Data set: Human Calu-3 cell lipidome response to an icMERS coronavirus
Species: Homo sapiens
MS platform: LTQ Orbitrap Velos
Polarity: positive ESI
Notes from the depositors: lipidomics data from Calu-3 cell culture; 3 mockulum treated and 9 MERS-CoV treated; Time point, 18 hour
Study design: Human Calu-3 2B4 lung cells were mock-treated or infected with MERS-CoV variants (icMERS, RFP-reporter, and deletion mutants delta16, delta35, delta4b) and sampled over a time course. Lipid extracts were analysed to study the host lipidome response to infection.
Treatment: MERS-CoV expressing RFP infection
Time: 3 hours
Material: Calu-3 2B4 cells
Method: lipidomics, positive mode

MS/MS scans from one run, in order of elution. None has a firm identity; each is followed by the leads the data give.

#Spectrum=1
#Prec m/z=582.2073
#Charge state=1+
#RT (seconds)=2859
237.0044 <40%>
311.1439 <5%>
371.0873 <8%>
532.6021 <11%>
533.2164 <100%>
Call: Tentative formulas, best first: C25H38NNaO11P+, score 0.14.

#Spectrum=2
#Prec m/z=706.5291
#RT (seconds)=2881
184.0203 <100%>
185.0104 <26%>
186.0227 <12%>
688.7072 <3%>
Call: Tentative formulas, best first: C38H78NO6P2+, score 0.30.

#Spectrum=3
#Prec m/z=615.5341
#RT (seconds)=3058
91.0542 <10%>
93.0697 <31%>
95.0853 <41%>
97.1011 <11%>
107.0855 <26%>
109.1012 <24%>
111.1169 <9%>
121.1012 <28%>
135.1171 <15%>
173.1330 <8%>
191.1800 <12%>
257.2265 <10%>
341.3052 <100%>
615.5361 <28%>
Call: Ion formula probably C40H71O4+. Likely class: Glycerolipids. Confidence 0.87.
Assigned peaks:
- m/z 91.0542 C7H7+
- m/z 93.0697 C7H9+
- m/z 95.0853 C7H11+
- m/z 97.1011 C7H13+
- m/z 107.0855 C8H11+
- m/z 109.1012 C8H13+
- m/z 111.1169 C8H15+
- m/z 121.1012 C9H13+
- m/z 135.1171 C10H15+
- m/z 173.1330 C13H17+
- m/z 191.1800 C14H23+
- m/z 257.2265 C19H29+
- m/z 341.3052 C21H41O3+
- m/z 615.5361 precursor

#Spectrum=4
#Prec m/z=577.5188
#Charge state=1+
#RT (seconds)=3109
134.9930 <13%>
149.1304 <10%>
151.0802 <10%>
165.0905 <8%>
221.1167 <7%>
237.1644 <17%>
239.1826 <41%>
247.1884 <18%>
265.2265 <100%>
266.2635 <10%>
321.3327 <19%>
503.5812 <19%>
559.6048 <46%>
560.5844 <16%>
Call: Ion formula probably C37H69O4+.

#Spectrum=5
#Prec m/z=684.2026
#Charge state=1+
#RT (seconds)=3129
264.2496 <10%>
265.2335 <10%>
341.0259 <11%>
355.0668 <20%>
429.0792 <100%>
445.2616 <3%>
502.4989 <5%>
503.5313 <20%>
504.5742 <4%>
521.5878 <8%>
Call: Reads as siloxane background ion. A better scan would help confirm this. Confidence 0.93.

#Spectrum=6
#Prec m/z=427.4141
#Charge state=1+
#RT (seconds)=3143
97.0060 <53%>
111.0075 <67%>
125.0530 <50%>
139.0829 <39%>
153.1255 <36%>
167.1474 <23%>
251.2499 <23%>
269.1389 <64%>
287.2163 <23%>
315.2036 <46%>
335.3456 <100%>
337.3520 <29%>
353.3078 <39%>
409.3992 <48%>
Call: Ion formula probably C27H55O3+. This ion alone may not settle the call. Some main peaks are unassigned, so the spectrum may be mixed.

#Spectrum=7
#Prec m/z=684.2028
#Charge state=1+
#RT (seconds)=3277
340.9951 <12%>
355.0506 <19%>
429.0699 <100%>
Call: Reads as siloxane background ion. A better scan would help confirm this. Confidence 0.93.

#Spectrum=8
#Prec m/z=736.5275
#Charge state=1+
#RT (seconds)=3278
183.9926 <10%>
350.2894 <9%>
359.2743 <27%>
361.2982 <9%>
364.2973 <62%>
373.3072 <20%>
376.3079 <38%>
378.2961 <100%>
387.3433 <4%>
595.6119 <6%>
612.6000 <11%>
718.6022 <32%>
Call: Composition C42H75NO7P+; not identified further. A better scan would help confirm this.

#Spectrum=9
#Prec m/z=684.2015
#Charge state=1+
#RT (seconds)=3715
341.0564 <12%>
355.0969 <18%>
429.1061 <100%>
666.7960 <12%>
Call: Reads as siloxane background ion. A better scan would help confirm this. Confidence 0.93.

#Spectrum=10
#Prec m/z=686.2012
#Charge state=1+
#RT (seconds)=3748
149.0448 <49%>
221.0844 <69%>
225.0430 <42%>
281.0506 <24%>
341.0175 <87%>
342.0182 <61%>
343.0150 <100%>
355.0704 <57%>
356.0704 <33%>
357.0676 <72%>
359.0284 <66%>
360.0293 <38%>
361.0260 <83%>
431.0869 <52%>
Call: No annotation.

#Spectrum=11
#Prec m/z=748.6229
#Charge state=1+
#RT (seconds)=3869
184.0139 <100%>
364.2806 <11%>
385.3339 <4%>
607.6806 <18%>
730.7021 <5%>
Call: Tentative formulas, best first: C42H87NO7P+, score 0.13.

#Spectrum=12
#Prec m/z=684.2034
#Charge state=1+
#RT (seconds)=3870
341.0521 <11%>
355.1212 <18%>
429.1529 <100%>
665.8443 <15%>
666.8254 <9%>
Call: Reads as siloxane background ion. A better scan would help confirm this. Confidence 0.93.

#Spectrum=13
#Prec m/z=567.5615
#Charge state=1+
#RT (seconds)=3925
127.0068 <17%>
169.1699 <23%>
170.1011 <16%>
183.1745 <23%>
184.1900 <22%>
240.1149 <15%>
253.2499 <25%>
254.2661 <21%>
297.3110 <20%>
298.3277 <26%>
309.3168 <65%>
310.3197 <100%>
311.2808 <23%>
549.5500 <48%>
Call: Precursor loses H2O to 549.5500. Low-mass fragments fit 169.1699 C10H21N2+.

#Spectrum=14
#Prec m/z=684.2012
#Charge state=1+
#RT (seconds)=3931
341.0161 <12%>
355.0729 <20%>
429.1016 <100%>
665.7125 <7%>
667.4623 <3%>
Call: Reads as siloxane background ion. A better scan would help confirm this. Confidence 0.93.

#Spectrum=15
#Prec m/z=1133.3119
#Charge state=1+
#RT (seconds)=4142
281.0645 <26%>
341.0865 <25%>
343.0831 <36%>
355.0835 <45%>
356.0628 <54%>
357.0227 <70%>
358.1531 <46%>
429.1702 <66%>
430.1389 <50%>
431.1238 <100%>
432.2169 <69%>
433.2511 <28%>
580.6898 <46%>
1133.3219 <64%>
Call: Reads as siloxane background ion. A better scan would help confirm this. Confidence 0.93.

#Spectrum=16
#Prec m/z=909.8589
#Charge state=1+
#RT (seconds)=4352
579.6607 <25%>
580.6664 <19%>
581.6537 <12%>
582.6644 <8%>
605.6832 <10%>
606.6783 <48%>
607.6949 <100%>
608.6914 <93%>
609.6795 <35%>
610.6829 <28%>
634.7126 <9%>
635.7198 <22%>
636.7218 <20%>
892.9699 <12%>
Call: Ion formula probably C56H113N2O6+. This ion alone may not settle the call.

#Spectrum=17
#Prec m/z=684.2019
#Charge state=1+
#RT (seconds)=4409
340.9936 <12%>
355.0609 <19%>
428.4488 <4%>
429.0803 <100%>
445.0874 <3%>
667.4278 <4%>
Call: Reads as siloxane background ion. A better scan would help confirm this. Confidence 0.93.

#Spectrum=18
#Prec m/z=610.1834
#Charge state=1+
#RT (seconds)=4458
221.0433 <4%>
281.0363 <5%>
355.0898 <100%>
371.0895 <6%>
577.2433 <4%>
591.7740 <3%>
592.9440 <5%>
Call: Reads as siloxane background ion. A better scan would help confirm this. Confidence 0.93.

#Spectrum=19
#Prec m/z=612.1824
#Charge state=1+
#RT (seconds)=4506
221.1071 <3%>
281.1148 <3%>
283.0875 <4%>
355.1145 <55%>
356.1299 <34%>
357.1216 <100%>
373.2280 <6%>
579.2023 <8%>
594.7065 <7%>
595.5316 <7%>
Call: Reads as siloxane background ion. A better scan would help confirm this. Confidence 0.93.

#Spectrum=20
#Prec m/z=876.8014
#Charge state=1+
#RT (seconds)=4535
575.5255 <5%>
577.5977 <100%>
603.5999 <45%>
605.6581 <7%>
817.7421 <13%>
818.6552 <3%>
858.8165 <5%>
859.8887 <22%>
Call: Ion formula probably C55H106NO6+.

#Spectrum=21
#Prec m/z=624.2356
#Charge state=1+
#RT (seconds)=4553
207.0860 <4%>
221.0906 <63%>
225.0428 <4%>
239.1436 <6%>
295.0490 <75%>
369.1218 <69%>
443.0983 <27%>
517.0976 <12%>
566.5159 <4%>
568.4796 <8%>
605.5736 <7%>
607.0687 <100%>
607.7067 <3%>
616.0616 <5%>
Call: Reads as siloxane background ion. A better scan would help confirm this. Confidence 0.93.

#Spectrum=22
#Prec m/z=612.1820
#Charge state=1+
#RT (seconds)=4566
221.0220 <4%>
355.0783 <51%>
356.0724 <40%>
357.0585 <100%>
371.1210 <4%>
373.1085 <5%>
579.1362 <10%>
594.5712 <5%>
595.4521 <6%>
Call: Tentative formulas, best first: C29H30N3O12+, score 0.14.

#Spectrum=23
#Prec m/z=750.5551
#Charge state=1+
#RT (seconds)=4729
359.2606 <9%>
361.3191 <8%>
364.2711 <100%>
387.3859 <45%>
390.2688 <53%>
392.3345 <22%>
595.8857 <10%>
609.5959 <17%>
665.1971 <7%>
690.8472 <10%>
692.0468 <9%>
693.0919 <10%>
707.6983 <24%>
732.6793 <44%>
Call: Tentative formulas, best first: C40H82NO7P2+, score 0.19.

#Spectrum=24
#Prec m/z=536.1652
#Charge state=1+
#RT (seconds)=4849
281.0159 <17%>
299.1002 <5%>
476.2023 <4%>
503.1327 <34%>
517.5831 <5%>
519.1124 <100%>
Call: Reads as siloxane background ion. A better scan would help confirm this. Confidence 0.93.

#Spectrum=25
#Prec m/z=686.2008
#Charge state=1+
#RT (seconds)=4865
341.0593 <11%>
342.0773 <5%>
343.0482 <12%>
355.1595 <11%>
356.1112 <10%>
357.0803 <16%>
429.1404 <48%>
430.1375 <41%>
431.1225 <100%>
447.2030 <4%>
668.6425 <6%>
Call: Reads as siloxane background ion. A better scan would help confirm this. Confidence 0.93.

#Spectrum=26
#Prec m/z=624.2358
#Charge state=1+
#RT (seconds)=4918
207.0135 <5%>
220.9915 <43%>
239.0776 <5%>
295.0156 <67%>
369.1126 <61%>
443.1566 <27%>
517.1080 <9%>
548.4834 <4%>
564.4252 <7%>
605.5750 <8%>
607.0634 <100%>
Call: Reads as siloxane background ion. A better scan would help confirm this. Confidence 0.93.

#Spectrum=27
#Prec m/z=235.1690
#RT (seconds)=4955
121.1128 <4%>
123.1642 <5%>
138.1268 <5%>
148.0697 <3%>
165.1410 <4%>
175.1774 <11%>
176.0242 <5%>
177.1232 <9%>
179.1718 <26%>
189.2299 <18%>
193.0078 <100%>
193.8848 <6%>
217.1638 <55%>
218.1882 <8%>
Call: Ion formula probably C15H23O2+. Some main peaks are unassigned, so the spectrum may be mixed.

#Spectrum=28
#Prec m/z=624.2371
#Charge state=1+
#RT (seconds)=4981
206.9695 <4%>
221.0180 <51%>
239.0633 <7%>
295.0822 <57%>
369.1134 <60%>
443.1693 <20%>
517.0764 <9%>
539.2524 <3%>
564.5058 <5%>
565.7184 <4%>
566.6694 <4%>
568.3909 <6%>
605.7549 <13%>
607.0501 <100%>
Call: Reads as siloxane background ion. A better scan would help confirm this. Confidence 0.93.

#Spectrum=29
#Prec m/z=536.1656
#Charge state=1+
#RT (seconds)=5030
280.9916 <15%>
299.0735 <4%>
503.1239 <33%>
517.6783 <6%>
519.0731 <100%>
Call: Reads as siloxane background ion. A better scan would help confirm this. Confidence 0.93.
